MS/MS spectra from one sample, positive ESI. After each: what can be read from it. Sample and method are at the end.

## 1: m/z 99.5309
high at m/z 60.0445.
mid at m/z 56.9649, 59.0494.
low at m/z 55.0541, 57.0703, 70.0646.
No confident formula. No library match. RT = 472 s

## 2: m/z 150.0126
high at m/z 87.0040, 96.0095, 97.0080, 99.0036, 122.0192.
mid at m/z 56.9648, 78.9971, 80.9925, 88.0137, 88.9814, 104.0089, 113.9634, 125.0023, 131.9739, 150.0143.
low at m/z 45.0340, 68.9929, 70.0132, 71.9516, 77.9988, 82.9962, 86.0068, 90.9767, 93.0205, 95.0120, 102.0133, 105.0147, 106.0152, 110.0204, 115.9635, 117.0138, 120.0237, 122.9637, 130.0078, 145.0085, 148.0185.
Precursor loses CO to 122.0192, CH2O2 to 104.0089. No confident formula. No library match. RT = 299 s

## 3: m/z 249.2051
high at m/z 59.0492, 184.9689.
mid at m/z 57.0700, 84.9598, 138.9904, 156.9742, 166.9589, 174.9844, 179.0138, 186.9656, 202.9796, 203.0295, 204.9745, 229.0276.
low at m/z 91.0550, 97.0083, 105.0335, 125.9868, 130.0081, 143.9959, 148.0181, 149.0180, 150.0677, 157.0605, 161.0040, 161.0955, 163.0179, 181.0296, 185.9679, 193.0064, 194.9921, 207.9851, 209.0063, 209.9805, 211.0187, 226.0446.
Small ions: 59.0492 C3H7O+, 57.0700 C4H9+. No confident formula. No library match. RT = 427 s

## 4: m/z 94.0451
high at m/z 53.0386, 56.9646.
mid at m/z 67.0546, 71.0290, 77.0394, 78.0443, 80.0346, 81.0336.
No confident formula. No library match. RT = 367 s

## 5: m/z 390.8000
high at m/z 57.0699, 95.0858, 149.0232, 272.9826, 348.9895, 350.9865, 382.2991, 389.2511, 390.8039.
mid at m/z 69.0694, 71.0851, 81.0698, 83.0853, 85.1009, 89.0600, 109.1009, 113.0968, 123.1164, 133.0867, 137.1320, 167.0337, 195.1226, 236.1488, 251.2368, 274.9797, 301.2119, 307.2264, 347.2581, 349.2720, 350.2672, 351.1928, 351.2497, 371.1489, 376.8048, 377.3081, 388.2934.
Small ions: 113.0968 C7H13O+, 109.1009 C8H13+, 95.0858 C7H11+, 89.0600 C4H9O2+, 85.1009 C6H13+, 83.0853 C6H11+, 81.0698 C6H9+, 71.0851 C5H11+, 69.0694 C5H9+, 57.0699 C4H9+. Possible markers: 89.0600 (polyethylene glycol unit). No confident formula. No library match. RT = 602 s

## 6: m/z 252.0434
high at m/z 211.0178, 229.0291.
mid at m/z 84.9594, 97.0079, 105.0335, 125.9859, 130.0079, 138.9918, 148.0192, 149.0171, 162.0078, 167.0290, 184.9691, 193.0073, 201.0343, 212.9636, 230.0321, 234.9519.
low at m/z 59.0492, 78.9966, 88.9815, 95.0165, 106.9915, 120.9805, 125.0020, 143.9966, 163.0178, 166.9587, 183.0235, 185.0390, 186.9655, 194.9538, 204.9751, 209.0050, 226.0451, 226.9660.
Reads as metal adduct ion. RT = 315 s

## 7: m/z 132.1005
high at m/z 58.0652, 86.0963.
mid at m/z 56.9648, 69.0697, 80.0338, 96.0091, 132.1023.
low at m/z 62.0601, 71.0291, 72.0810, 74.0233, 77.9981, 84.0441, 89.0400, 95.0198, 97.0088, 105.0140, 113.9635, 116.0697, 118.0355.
Likely formula C6H13NO2 ([M+H]+, ion C6H14NO2+). RT = 56 s.
Possible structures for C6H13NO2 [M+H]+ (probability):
Alanine betaine, CC(C(=O)[O-])[N+](C)(C)C, p=0.23
Leucine, CC(C)CC(N)C(=O)O, p=0.06
Isoleucine, CCC(C)C(N)C(=O)O, p=0.06
other, p=0.65
Assigned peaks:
m/z 132.1023 C6H14NO2+ (precursor)
m/z 86.0963 C5H12N+
m/z 74.0233 C2H4NO2+
m/z 69.0697 C5H9+
m/z 58.0652 C3H8N+

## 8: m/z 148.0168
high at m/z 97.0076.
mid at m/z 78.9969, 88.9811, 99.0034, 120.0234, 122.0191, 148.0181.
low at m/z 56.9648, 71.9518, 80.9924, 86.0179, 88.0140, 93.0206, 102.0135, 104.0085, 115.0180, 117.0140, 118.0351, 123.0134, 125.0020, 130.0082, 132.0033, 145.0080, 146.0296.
Precursor loses CO to 120.0234. Ranked ion formulas (unconfirmed): C3H6N3O2S+ 0.67. If right, neutral C3H5N3O2S, [M+H]+. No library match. RT = 239 s

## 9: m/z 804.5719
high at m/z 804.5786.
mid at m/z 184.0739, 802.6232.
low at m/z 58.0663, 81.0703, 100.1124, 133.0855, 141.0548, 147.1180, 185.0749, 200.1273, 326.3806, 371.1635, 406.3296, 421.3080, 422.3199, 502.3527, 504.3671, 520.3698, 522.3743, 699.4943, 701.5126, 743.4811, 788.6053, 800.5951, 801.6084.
Tentative composition C43H83NO10P+. Class: Glycerophospholipids. RT = 618 s.
Assigned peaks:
m/z 804.5786 C43H83NO10P+ (precursor)
m/z 699.4943 C39H72O8P+
m/z 502.3527 C23H53NO8P+
m/z 184.0739 C5H15NO4P+

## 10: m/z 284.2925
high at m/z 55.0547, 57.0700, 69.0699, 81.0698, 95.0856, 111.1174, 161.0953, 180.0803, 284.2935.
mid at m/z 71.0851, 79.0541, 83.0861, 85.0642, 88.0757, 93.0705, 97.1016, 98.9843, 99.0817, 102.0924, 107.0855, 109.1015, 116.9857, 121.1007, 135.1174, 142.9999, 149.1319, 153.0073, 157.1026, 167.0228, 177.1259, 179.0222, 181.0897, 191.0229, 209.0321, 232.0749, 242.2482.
Tentative composition C18H38NO+. RT = 608 s.
Assigned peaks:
m/z 284.2935 C18H38NO+ (precursor)
m/z 242.2482 C15H32NO+
m/z 149.1319 C11H17+
m/z 135.1174 C10H15+
m/z 121.1007 C9H13+
m/z 111.1174 C8H15+
m/z 109.1015 C8H13+
m/z 107.0855 C8H11+
m/z 102.0924 C5H12NO+
m/z 99.0817 C6H11O+
m/z 97.1016 C7H13+
m/z 95.0856 C7H11+
m/z 93.0705 C7H9+
m/z 88.0757 C4H10NO+
m/z 85.0642 C5H9O+
m/z 83.0861 C6H11+
m/z 81.0698 C6H9+
m/z 79.0541 C6H7+
m/z 71.0851 C5H11+
m/z 69.0699 C5H9+
m/z 57.0700 C4H9+
m/z 55.0547 C4H7+

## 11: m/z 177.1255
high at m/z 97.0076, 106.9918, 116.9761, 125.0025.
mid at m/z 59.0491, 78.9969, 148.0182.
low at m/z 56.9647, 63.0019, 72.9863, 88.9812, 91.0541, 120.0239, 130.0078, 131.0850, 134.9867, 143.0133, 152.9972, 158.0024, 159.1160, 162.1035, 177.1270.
Tentative composition C12H17O+. This spectrum alone may not be enough to confirm it. Some main peaks are unassigned, so the spectrum may be mixed. RT = 350 s

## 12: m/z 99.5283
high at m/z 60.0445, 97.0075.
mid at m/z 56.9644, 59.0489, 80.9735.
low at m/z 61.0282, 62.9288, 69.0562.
No confident formula. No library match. RT = 147 s

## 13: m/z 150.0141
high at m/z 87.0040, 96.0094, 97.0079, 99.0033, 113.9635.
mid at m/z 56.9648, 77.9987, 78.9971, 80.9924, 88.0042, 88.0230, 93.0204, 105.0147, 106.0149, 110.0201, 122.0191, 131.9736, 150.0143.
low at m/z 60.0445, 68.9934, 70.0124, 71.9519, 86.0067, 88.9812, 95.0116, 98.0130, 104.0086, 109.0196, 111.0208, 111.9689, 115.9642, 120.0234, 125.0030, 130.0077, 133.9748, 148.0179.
Precursor loses CO to 122.0191. No confident formula. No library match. RT = 378 s

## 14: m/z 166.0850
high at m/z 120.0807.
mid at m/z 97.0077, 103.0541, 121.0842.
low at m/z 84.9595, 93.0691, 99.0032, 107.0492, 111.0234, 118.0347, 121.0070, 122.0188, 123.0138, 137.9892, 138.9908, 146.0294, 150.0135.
The ion is C9H12NO2+. RT = 70 s.
Possible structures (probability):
Cinnamic acid, O=C(O)C=Cc1ccccc1 as [M+NH4]+, p=0.26
Phenylalanine, NC(Cc1ccccc1)C(=O)O as [M+H]+, p=0.04
other, p=0.70
Assigned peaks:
m/z 120.0807 C8H10N+
m/z 103.0541 C8H7+

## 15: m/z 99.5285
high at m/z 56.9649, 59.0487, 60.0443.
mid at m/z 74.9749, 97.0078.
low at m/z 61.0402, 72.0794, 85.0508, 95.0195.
No confident formula. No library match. RT = 323 s

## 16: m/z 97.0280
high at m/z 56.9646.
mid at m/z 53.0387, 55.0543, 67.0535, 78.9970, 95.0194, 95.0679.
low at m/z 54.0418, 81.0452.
Precursor loses CO2 to 53.0387. Small ions: 53.0387 C4H5+. No confident formula. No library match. RT = 370 s

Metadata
Sample origin: Taonia atomaria
Mass spectrometer: LCMS-qTOF
Preparation in this study: Algal surface extracted for 5 s in methanol; analysed by LC-qTOF mass spectrometry.
Extract: methanol, 5 s surface dip
Material: algal surface extract
Dataset: Taonia atomaria EMPREINTES project
